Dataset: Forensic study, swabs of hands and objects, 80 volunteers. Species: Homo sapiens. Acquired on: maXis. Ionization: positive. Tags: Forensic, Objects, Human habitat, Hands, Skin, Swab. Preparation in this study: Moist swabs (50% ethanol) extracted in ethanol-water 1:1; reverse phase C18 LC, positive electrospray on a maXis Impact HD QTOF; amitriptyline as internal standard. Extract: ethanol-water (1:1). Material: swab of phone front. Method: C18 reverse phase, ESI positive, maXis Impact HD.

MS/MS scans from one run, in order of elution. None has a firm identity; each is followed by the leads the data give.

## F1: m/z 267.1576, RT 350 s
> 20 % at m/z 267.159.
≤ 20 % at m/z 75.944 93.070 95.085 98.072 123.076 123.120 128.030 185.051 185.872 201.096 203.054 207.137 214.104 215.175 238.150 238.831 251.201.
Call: Ion formula probably C15H23O4+.

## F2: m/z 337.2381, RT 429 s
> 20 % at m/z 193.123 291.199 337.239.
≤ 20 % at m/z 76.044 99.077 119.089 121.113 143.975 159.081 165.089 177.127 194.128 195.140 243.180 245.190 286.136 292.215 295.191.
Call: Ion formula probably C20H33O4+. This spectrum alone may not be enough to confirm it.
